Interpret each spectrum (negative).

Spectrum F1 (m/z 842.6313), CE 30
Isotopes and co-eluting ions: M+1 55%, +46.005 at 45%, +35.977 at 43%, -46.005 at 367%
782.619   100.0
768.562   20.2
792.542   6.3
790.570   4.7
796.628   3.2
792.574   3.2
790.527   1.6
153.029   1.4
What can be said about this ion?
Best ion formula, uncertain: C47H88NO11-. Confidence 0.57. Retention time: 1.6 min.
Peaks: 768.562 C43H78NO10-; 782.619 C45H84NO9-

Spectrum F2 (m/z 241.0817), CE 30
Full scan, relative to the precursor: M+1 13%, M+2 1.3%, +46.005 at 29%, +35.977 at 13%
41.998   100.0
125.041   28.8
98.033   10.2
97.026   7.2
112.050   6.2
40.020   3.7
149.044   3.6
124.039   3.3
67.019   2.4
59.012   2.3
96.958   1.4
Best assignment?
The ion is C10H13N2O5-. This scan alone may not settle the call. Confidence 0.96. Retention time: 1.6 min.
Ranked candidates for C10H14N2O5 [M-H]-: Thymidine, Cc1cn(C2CC(O)C(CO)O2)c(=O)[nH]c1=O (47%); other (53%)
Peaks: 41.998 CNO-

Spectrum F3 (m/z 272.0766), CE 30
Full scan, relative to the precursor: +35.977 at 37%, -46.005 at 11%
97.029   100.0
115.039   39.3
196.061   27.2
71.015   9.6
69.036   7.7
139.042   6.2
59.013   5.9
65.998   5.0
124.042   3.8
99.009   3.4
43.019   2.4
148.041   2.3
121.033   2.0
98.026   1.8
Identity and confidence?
Best ion formula, uncertain: C11H14NO7-. This scan alone may not settle the call. Confidence 0.69. Retention time: 1.6 min.
Peaks: 59.013 C2H3O2-; 65.998 C3NO-; 69.036 C4H5O-; 71.015 C3H3O2-; 97.029 C5H5O2-; 115.039 C5H7O3-; 196.061 C9H10NO4-

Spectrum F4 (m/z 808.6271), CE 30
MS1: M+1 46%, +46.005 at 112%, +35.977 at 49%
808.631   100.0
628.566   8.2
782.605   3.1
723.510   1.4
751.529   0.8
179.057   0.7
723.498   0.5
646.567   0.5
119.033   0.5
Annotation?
C47H86NO9-; most likely C47H87NO9 as [M-H]-. No structure assigned. Likely class: Sphingolipids. This scan alone may not settle the call. Confidence 0.86. Retention time: 1.6 min.
Peaks: 179.057 C6H11O6-; 628.566 C41H74NO3-; 808.631 precursor

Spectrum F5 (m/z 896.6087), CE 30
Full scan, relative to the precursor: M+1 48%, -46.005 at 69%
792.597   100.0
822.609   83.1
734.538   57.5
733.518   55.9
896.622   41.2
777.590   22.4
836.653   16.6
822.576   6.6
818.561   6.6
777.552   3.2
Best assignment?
Best ion formula, uncertain: C47H85F3NO11-. This ion alone may not settle the call. Confidence 0.70. Retention time: 1.7 min.
Peaks: 818.561 C41H79F3NO11-

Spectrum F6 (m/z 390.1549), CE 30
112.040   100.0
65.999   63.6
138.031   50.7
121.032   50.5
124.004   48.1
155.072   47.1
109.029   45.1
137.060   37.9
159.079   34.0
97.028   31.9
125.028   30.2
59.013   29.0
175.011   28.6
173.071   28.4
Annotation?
Best ion formula, uncertain: C20H24NO7-. Confidence 0.61. Retention time: 1.7 min.
Peaks: 59.013 C2H3O2-; 65.999 C3NO-; 97.028 C5H5O2-; 109.029 C6H5O2-; 112.040 C5H6NO2-; 137.060 C8H9O2-; 155.072 C8H11O3-

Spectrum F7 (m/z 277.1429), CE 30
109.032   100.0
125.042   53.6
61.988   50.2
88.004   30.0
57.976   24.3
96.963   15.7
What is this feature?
Best ion formula, uncertain: C16H21O4-. This scan alone may not settle the call. Some main peaks are unassigned, so the spectrum may be mixed. The spectrum may be mixed. Retention time: 1.7 min.

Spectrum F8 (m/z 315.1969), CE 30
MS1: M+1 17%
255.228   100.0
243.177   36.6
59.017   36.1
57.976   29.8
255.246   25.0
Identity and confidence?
Best ion formula, uncertain: C20H27O3-. Some main peaks are unassigned, so the spectrum may be mixed. Retention time: 1.7 min.

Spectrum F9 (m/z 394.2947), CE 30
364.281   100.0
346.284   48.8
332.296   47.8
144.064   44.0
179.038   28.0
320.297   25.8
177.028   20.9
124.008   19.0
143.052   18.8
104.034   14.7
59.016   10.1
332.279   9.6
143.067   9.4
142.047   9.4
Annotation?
C23H40NO4-; most likely C23H41NO4 as [M-H]-. No structure assigned. The spectrum may be mixed. Retention time: 1.7 min.

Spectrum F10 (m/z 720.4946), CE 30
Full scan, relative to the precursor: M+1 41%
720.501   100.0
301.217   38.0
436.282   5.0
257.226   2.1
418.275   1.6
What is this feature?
A weak lead: PE O-36:6, C41H72NO7P, [M-H]-. Confidence 0.51. Retention time: 1.7 min.
Peaks: 257.226 C19H29-; 301.217 C20H29O2-; 418.275 C21H41NO5P-; 436.282 C21H43NO6P-; 720.501 precursor

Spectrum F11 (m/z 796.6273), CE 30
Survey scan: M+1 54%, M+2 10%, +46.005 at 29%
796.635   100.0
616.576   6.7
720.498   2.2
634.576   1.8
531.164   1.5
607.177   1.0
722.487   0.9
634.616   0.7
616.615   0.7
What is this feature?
Best ion formula, uncertain: C46H86NO9-. Confidence 0.63. Retention time: 1.7 min.
Peaks: 616.576 C44H74N-; 634.576 C40H76NO4-; 634.616 C41H80NO3-; 796.635 precursor

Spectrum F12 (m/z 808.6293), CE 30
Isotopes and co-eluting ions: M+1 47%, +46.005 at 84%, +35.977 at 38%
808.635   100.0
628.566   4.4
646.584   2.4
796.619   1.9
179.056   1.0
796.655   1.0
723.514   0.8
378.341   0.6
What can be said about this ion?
Likely the lipid HexCer 41:3;O3 (C47H87NO9, [M-H]-). Confidence 0.82. Retention time: 1.7 min.
Peaks: 179.056 C6H11O6-; 378.341 C24H44NO2-; 628.566 C41H74NO3-; 808.635 precursor

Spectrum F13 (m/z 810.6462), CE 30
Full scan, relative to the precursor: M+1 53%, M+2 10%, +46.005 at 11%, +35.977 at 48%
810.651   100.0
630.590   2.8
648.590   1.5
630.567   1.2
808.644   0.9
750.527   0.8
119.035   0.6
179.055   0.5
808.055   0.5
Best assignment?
Likely the lipid HexCer 41:2;O3 (C47H89NO9, [M-H]-). Confidence 0.87. Retention time: 1.7 min.
Peaks: 119.035 C4H7O4-; 179.055 C6H11O6-; 648.590 C41H78NO4-

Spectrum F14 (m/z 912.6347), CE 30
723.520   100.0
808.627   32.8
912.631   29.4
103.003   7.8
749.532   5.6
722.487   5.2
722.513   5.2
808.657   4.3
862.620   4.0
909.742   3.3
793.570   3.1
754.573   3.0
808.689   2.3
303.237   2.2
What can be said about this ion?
Best ion formula, uncertain: C50H91NO11P-. This ion alone may not settle the call. Confidence 0.77. Retention time: 1.7 min.
Peaks: 103.003 C3H3O4-; 723.520 C38H76O10P-; 862.620 C46H89NO11P-; 912.631 precursor

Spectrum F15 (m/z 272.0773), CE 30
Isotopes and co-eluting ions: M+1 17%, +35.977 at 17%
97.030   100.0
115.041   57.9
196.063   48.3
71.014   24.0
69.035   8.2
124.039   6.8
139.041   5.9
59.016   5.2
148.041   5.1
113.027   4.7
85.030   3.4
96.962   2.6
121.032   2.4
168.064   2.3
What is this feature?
Best ion formula, uncertain: C11H14NO7-. This scan alone may not settle the call. Confidence 0.69. Retention time: 1.7 min.
Peaks: 69.035 C4H5O-; 71.014 C3H3O2-; 97.030 C5H5O2-; 115.041 C5H7O3-; 124.039 C6H6NO2-; 139.041 C7H7O3-; 148.041 C8H6NO2-; 196.063 C9H10NO4-

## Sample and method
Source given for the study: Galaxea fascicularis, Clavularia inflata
Acquired on: ABI Sciex 6600 TripleTOF
Material: whole coral holobiont
Method: HILIC, negative mode
Treatment: control (27 °C)
Time: 72 h
Sample: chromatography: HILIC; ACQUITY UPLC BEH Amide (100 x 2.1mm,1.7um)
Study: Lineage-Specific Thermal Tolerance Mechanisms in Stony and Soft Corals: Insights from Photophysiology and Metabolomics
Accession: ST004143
